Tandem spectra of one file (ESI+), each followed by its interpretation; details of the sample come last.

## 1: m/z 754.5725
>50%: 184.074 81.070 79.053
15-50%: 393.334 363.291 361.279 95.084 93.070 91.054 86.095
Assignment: Best ion formula, uncertain: C43H81NO7P+. Likely class: Glycerophospholipids. Elutes at 8.5 min.
Peak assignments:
363.291 C23H39O3+
93.070 C7H9+
91.054 C7H7+
81.070 C6H9+
79.053 C6H7+

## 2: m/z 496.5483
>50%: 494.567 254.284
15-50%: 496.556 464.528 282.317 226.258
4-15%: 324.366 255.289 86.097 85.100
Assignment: By mass alone: 86.097 C5H12N+, 85.100 C6H13+. No formula scored well. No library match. Elutes at 8.6 min.

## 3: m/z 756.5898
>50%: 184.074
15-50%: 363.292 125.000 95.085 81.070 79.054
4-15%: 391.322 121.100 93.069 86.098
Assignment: Best ion formula, uncertain: C43H83NO7P+. Likely class: Glycerophospholipids. Elutes at 8.6 min.
Peak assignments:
391.322 C25H43O3+
363.292 C23H39O3+
121.100 C9H13+
95.085 C7H11+
93.069 C7H9+
86.098 C5H12N+
81.070 C6H9+
79.054 C6H7+

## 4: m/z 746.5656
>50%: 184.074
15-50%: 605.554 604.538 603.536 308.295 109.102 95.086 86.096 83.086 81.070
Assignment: Best ion formula, uncertain: C41H81NO8P+. Likely class: Glycerophospholipids. Elutes at 8.4 min.
Peak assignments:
605.554 C39H73O4+
603.536 C39H71O4+
308.295 C20H38NO+
109.102 C8H13+
95.086 C7H11+
86.096 C5H12N+
83.086 C6H11+
81.070 C6H9+

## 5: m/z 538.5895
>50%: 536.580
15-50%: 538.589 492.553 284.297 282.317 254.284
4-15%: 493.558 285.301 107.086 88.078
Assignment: Tentative formulas, best first: C36H76NO+ 0.47. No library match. Elutes at 8.4 min.

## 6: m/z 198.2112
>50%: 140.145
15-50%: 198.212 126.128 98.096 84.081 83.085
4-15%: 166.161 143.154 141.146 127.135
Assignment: By mass alone: 140.145 C9H18N+, 126.128 C8H16N+. No formula scored well. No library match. Elutes at 9.1 min.

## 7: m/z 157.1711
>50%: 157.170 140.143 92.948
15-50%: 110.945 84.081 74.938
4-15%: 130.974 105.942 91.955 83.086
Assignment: By mass alone: 140.143 C9H18N+, 84.081 C5H10N+, 83.086 C6H11+. Commonly read as 84.081 (lysine or pipecolate immonium), though other structures fit. No formula scored well. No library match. Elutes at 9.1 min.

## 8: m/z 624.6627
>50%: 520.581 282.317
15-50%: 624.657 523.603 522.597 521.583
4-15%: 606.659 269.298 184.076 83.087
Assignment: By mass alone: 83.087 C6H11+. No formula scored well. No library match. Elutes at 8.5 min.

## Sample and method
Listed for the study as a whole: Mus musculus, Trypanosoma cruzi
Instrument: maXis
Study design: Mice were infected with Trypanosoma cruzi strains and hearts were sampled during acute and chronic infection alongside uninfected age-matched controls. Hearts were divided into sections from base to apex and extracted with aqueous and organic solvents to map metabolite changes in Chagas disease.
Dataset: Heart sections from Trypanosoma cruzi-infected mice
